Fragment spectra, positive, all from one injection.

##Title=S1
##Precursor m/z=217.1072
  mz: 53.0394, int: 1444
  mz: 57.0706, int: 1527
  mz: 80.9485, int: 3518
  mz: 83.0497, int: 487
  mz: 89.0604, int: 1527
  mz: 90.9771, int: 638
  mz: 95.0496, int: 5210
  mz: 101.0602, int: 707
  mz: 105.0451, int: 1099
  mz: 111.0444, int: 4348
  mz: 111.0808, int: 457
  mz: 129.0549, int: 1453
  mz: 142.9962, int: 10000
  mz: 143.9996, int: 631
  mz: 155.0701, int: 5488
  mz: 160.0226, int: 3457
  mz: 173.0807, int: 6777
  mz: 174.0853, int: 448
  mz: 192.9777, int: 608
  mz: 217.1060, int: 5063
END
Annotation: Tentative composition C10H17O5+. Retention time: 13.2 min.
Peak assignments: 53.0394: C4H5+ loss of C6H12O5 | 57.0706: C4H9+ loss of C6H8O5 | 83.0497: C5H7O+ loss of C5H10O4 | 89.0604: C4H9O2+ loss of C6H8O3 | 95.0496: C6H7O+ loss of C4H10O4 | 101.0602: C5H9O2+ loss of C5H8O3 | 111.0444: C6H7O2+ loss of C4H10O3 | 111.0808: C7H11O+ loss of C3H6O4 | 129.0549: C6H9O3+ loss of C4H8O2 | 155.0701: C8H11O3+ loss of C2H6O2 | 173.0807: C8H13O4+ loss of C2H4O | 217.1060: C10H17O5+ precursor

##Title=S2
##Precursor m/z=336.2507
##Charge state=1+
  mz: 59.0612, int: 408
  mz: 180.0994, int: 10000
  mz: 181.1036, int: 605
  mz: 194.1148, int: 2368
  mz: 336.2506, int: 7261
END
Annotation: Tentative composition C18H35NNaO3+. This ion alone may not settle the call. Retention time: 13.5 min.
Peak assignments: 180.0994: C8H15NNaO2+ loss of C10H20O | 194.1148: C9H17NNaO2+ loss of C9H18O | 336.2506: C18H35NNaO3+ precursor

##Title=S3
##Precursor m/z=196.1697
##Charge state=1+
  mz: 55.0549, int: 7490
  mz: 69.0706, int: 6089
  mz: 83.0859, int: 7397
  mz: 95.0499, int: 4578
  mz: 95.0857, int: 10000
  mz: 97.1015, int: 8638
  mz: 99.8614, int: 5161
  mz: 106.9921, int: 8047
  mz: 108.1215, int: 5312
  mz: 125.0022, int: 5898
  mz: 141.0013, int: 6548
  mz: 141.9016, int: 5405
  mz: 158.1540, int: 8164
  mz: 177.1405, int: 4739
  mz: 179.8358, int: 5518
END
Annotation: The ion is C12H22NO+. This scan alone may not settle the call. Retention time: 15.0 min.
Peak assignments: 55.0549: C4H7+ loss of C8H15NO | 69.0706: C5H9+ loss of C7H13NO | 83.0859: C6H11+ loss of C6H11NO | 95.0499: C6H7O+ loss of C6H15N | 95.0857: C7H11+ loss of C5H11NO | 97.1015: C7H13+ loss of C5H9NO | 158.1540: C9H20NO+ loss of C3H2

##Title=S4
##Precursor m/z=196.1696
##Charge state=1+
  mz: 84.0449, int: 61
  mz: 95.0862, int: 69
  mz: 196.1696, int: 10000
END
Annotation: The ion is C12H22NO+. Retention time: 11.8 min.
Peak assignments: 84.0449: C4H6NO+ loss of C8H16 | 95.0862: C7H11+ loss of C5H11NO | 196.1696: C12H22NO+ precursor

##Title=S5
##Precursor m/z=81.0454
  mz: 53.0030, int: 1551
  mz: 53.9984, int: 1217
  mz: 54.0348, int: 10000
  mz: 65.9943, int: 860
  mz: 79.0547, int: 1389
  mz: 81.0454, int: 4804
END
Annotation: Precursor loses HCN to 54.0348. Retention time: 11.7 min.

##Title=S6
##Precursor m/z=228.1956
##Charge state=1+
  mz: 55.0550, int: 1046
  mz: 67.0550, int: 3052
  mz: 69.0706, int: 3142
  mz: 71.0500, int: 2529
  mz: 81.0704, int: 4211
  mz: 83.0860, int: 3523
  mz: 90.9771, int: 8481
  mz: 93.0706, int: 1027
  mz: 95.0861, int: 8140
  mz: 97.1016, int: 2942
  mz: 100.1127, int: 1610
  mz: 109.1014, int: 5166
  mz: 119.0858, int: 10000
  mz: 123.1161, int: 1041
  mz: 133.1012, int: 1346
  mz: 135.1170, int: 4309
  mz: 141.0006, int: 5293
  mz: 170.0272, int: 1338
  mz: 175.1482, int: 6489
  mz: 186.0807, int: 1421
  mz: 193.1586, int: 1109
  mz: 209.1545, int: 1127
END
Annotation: Ion C13H26NO2+, likely [M+NH4]+ of C13H22O2; structure open. Retention time: 11.2 min.
Peak assignments: 55.0550: C4H7+ loss of C9H19NO2 | 67.0550: C5H7+ loss of C8H19NO2 | 69.0706: C5H9+ loss of C8H17NO2 | 71.0500: C4H7O+ loss of C9H19NO | 81.0704: C6H9+ loss of C7H17NO2 | 83.0860: C6H11+ loss of C7H15NO2 | 93.0706: C7H9+ loss of C6H17NO2 | 95.0861: C7H11+ loss of C6H15NO2 | 97.1016: C7H13+ loss of C6H13NO2 | 109.1014: C8H13+ loss of C5H13NO2 | 119.0858: C9H11+ loss of C4H15NO2 | 123.1161: C9H15+ loss of C4H11NO2 | 133.1012: C10H13+ loss of C3H13NO2 | 135.1170: C10H15+ loss of C3H11NO2 | 175.1482: C13H19+ loss of 2 H2O + NH3 | 193.1586: C13H21O+ loss of H2O + NH3

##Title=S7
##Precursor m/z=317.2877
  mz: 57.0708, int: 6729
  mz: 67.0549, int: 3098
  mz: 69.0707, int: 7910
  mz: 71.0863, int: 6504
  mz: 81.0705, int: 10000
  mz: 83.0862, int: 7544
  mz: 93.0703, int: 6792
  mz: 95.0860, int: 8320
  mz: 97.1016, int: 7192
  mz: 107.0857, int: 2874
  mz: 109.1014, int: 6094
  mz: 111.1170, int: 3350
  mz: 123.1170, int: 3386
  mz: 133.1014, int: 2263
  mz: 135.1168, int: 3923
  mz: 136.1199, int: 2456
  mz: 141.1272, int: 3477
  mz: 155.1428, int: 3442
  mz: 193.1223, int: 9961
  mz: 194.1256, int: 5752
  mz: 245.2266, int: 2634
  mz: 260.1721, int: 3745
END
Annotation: Low-mass fragments fit 111.1170 C8H15+, 109.1014 C8H13+, 107.0857 C8H11+, 97.1016 C7H13+, 95.0860 C7H11+, 93.0703 C7H9+. Retention time: 12.7 min.

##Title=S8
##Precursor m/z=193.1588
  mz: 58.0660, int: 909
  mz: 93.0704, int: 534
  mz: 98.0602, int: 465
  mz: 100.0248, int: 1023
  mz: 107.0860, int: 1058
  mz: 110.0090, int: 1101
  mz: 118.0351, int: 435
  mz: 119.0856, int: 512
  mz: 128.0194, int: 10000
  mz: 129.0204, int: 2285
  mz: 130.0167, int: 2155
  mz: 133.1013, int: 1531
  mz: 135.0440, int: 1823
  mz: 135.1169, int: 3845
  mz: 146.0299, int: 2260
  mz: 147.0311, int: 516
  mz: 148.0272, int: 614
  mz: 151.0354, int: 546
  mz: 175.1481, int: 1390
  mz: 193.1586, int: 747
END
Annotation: Tentative composition C13H21O+. Some main peaks are unassigned, so the spectrum may be mixed. Retention time: 11.0 min.

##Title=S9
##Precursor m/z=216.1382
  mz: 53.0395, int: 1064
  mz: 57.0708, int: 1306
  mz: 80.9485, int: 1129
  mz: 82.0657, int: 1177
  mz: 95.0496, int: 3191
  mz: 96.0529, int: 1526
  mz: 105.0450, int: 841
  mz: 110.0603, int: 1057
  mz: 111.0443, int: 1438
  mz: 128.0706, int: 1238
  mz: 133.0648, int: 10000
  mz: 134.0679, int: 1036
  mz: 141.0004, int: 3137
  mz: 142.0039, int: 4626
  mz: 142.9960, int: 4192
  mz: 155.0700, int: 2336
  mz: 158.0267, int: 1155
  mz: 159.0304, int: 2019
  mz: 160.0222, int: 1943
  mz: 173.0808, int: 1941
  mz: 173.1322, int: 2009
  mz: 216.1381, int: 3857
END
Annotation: Ion C14H18NO+, likely [M+H]+ of C14H17NO; structure open. Some main peaks are unassigned, so the spectrum may be mixed. Retention time: 13.8 min.

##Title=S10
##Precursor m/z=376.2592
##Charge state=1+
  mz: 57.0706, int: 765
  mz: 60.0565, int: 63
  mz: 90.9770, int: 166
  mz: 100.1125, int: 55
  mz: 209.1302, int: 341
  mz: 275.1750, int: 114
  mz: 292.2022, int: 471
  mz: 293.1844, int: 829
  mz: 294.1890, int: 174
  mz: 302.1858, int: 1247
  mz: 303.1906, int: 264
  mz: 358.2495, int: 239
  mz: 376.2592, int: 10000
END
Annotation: [M+H]+ of C21H33N3O3, probably CC(C)(C)C(=O)Nc1cc(NC(=O)C(C)(C)C)cc(NC(=O)C(C)(C)C)c1. Class: Benzene and substituted derivatives. Retention time: 12.8 min.
Peak assignments: 57.0706: C4H9+ (*C(C)(C)C) | 100.1125: C6H14N+ | 275.1750: C16H23N2O2+ (*c1cc(NC(=O)C(C)(C)C)cc(NC(=O)C(C)(C)C)c1) | 292.2022: C16H26N3O2+ (*Nc1cc(NC(=O)C(C)(C)C)cc(NC(=O)C(C)(C)C)c1) | 302.1858: C17H24N3O2+ loss of C4H10O | 358.2495: C21H32N3O2+ loss of H2O | 376.2592: C21H34N3O3+ precursor
Candidates for C21H33N3O3 [M+H]+, with the chance of each: CC(C)(C)C(=O)Nc1cc(NC(=O)C(C)(C)C)cc(NC(=O)C(C)(C)C)c1: 0.76 | not listed: 0.24

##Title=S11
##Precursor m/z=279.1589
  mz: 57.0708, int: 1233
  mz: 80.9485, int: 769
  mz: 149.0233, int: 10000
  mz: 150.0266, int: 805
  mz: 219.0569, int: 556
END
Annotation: Tentative formulas, best first: C16H23O4+ (43% of fragment height). Retention time: 14.4 min.

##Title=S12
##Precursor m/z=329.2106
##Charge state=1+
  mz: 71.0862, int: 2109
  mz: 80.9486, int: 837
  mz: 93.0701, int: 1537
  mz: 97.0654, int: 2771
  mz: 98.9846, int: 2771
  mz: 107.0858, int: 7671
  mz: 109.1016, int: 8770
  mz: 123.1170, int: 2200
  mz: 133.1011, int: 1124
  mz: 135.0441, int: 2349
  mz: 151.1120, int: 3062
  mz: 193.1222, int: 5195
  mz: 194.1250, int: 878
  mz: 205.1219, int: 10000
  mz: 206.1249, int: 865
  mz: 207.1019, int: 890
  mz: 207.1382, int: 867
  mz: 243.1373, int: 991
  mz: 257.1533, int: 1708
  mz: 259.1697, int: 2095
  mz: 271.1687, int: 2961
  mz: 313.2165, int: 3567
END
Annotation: Ion C21H29O3+, likely [M+H]+ of C21H28O3; structure open. Retention time: 11.3 min.
Peak assignments: 71.0862: C5H11+ | 93.0701: C7H9+ | 97.0654: C6H9O+ | 107.0858: C8H11+ | 109.1016: C8H13+ | 123.1170: C9H15+ | 133.1011: C10H13+ loss of C11H16O3 | 135.0441: C8H7O2+ loss of C13H22O | 151.1120: C10H15O+ loss of C11H14O2 | 193.1222: C12H17O2+ loss of C9H12O | 205.1219: C13H17O2+ loss of C8H12O | 207.1019: C12H15O3+ loss of C9H14 | 207.1382: C13H19O2+ loss of C8H10O | 243.1373: C16H19O2+ loss of C5H10O | 257.1533: C17H21O2+ loss of C4H8O | 259.1697: C17H23O2+ loss of C4H6O | 271.1687: C18H23O2+ loss of C3H6O

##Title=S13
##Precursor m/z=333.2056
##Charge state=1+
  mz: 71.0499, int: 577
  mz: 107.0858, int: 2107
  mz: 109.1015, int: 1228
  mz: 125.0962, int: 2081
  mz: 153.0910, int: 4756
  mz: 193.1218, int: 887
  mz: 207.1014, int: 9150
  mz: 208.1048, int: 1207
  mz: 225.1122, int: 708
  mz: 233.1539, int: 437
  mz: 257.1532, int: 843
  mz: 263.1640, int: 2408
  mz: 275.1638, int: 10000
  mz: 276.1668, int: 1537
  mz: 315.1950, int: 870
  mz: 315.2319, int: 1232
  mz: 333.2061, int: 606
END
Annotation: [M+H]+ of C20H28O4; a weak lead is Cannabichromanon, CCCCCc1cc(O)c2c(c1)OC(C)(C)C(CCC(C)=O)C2=O or something close to it. Class: Benzopyrans. Retention time: 11.7 min.
Peak assignments: 71.0499: C4H7O+ | 107.0858: C8H11+ | 109.1015: C8H13+ | 125.0962: C8H13O+ | 153.0910: C9H13O2+ loss of C11H16O2 | 193.1218: C12H17O2+ loss of C8H12O2 | 207.1014: C12H15O3+ loss of C8H14O | 225.1122: C12H17O4+ loss of C8H12 | 233.1539: C15H21O2+ loss of C5H8O2 | 257.1532: C17H21O2+ loss of C3H8O2 | 263.1640: C16H23O3+ loss of C4H6O | 275.1638: C17H23O3+ loss of C3H6O | 315.1950: C20H27O3+ loss of H2O | 333.2061: C20H29O4+ precursor
Candidates for C20H28O4 [M+H]+, with the chance of each: Cannabichromanon, CCCCCc1cc(O)c2c(c1)OC(C)(C)C(CCC(C)=O)C2=O: 0.47 | not listed: 0.53

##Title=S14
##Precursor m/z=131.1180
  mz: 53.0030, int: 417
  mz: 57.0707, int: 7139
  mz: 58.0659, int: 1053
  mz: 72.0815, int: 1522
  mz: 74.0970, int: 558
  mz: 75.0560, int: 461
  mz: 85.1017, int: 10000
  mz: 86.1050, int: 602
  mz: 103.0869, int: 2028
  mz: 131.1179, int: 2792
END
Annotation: Ion C6H15N2O+, likely [M+H]+ of C6H14N2O; structure open. Retention time: 14.3 min.
Peak assignments: 53.0030: C3HO+ loss of C3H14N2 | 57.0707: C4H9+ loss of C2H6N2O | 58.0659: C3H8N+ loss of C3H7NO | 72.0815: C4H10N+ loss of C2H5NO | 74.0970: C4H12N+ loss of C2H3NO | 75.0560: C2H7N2O+ loss of C4H8 | 103.0869: C4H11N2O+ loss of C2H4 | 131.1179: C6H15N2O+ precursor
Candidates for C6H14N2O [M+H]+, with the chance of each: N-butyl-N-ethylnitrous amide, CCCCN(CC)N=O: 0.31 | not listed: 0.69

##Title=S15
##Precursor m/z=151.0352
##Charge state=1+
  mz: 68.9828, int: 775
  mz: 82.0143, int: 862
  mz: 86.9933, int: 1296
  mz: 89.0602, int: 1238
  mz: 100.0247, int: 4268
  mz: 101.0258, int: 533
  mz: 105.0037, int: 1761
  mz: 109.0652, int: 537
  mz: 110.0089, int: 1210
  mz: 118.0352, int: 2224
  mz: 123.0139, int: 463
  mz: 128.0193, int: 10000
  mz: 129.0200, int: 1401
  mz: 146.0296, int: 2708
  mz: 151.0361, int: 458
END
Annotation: Reads as magnesium adduct ion (MgC5H7N2O2+). Retention time: 11.4 min.

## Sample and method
Study organism: Water
Method: in-house method, reversed-phase LC-HRMS
Material: drinking water passive sampler extract
Repository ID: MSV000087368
